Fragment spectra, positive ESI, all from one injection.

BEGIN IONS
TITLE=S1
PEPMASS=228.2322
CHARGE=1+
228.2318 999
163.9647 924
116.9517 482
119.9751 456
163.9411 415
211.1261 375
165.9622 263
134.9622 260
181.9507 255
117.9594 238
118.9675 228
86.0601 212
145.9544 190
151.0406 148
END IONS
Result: Reads as inorganic or metal-containing ion. A better scan would help confirm this. Eluted at 5.0 min.

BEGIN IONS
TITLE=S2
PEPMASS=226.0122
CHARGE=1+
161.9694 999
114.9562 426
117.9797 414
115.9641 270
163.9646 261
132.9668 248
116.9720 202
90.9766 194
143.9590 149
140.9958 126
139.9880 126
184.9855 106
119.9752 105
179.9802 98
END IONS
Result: Reads as inorganic or metal-containing ion. Eluted at 5.2 min.

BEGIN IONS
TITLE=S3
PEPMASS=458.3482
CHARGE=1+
89.0597 999
315.1794 716 C16H27O6+
121.0647 657 C8H9O+
133.0860 637
71.0857 440 C5H11+
165.0929 314
57.0706 227 C4H9+
85.1015 177 C6H13+
316.1855 175
209.1186 111 C12H17O3+
291.2341 90
247.2063 79 C17H27O+
441.3294 77
147.0816 69 C10H11O+
END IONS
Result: [M+NH4]+ of C25H44O6; a weak lead is CCCCCCCCCc1ccc(OCCOCCOCCOCCOCCO)cc1 or something close to it. Class: Benzene and substituted derivatives. Eluted at 5.2 min.
Chance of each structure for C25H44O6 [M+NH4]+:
- 0.28 CCCCCCC(C)(C)c1ccc(OCCOCCOCCOCCOCCO)cc1
- 0.14 CCCCCCCCCc1ccc(OCCOCCOCCOCCOCCO)cc1
- 0.58 something else

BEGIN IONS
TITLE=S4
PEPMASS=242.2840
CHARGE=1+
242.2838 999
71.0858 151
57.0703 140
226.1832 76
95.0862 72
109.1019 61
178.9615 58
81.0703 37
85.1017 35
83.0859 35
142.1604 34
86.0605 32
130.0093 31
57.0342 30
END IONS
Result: Tentative composition C16H36N+. A better scan would help confirm this. Eluted at 5.2 min.

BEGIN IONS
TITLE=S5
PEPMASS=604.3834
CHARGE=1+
177.1273 999 C12H17O+
263.1637 576 C16H23O3+
207.1015 550 C12H15O3+
87.0440 374 C4H7O2+
121.0647 189 C8H9O+
178.1307 159
163.0753 127 C10H11O2+
264.1668 117
208.1054 93
219.1374 80 C14H19O2+
89.0599 30
88.0478 19
133.0869 14
475.2359 13
END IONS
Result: [M+NH4]+ of C34H50O8; best candidate, uncertain: Cc1cc(CCC(=O)OCCOCCOCCOC(=O)CCc2cc(C)c(O)c(C(C)(C)C)c2)cc(C(C)(C)C)c1O. Eluted at 5.1 min.
Chance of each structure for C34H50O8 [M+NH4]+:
- 0.65 Cc1cc(CCC(=O)OCCOCCOCCOC(=O)CCc2cc(C)c(O)c(C(C)(C)C)c2)cc(C(C)(C)C)c1O
- 0.35 something else

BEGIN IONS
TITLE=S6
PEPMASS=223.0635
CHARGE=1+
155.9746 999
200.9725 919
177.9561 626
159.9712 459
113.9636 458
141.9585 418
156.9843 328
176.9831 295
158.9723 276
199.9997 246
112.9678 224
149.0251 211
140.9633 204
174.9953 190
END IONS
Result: Reads as inorganic or metal-containing ion. Eluted at 5.0 min.

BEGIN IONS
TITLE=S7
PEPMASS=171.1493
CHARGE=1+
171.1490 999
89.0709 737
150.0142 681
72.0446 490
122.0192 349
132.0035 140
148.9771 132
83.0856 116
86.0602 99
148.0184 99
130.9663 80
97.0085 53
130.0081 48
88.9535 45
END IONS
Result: Ion formula C9H19N2O+; adduct and structure open. A better scan would help confirm this. Eluted at 5.1 min.

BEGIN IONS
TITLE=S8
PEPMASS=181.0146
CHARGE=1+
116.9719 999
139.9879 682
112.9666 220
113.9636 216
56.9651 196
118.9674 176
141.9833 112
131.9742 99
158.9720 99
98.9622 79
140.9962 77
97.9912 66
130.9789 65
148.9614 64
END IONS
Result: Reads as inorganic or metal-containing ion. Eluted at 5.0 min.

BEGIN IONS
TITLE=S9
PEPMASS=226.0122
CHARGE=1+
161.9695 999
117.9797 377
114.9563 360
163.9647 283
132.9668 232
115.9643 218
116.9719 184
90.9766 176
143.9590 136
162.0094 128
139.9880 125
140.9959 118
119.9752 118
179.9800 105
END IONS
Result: Reads as inorganic or metal-containing ion. Eluted at 5.0 min.

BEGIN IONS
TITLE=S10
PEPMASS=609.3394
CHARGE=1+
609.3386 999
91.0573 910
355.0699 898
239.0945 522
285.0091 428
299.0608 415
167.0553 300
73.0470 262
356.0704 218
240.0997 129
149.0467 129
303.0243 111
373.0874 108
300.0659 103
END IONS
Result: Ion formula C34H50NaO8+; adduct and structure open. Another ion of the same compound would help confirm this. Much of the strong signal is not assigned to this ion. Eluted at 5.1 min.

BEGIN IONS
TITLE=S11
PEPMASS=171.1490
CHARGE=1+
171.1491 999 C9H19N2O+ (precursor)
89.0709 785 C3H9N2O+
150.0141 541
72.0446 500 C3H6NO+
122.0192 249
83.0856 125 C6H11+
86.0600 118 C4H8NO+
132.0036 95
97.0075 62
148.0202 62
130.0081 61
55.0546 51 C4H7+
148.9772 50
99.0041 39
END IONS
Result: [M+H]+ of C9H18N2O; best candidate, uncertain: 3-Cyclohexyl-1,1-dimethylurea, CN(C)C(=O)NC1CCCCC1. Eluted at 5.2 min.
Chance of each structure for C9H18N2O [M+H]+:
- 0.61 3-Cyclohexyl-1,1-dimethylurea, CN(C)C(=O)NC1CCCCC1
- 0.39 something else

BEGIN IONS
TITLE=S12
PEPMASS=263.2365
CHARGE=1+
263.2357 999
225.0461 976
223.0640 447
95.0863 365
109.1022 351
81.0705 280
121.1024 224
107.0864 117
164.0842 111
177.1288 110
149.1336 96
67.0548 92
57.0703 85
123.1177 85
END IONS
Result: Ion formula C18H31O+; adduct and structure open. Eluted at 5.3 min.

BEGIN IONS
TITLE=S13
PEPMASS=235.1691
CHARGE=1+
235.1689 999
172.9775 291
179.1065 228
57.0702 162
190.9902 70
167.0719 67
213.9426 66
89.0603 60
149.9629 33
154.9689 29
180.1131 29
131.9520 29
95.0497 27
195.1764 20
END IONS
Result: Ion formula C15H23O2+; adduct and structure open. Eluted at 5.2 min.

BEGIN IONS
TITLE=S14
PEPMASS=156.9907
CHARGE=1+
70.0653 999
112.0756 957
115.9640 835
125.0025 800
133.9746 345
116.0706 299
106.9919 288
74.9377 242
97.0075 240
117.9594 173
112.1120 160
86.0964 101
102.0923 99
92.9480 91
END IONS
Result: Unknown. Eluted at 5.2 min.

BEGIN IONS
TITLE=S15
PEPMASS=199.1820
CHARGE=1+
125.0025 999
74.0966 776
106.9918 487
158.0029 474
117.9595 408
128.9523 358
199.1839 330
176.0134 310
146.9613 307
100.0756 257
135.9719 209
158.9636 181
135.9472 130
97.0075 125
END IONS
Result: No confident match or formula. Eluted at 5.2 min.

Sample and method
Mass spectrometer: Q Exactive
Study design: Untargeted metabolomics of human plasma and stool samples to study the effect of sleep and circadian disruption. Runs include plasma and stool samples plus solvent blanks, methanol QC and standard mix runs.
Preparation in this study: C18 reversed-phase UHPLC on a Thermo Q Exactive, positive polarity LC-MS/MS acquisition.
Run type: pooled QC
Method: C18 RP-UHPLC, positive mode, Q Exactive
Study: ONR HumanStudy
Keywords: Sleep
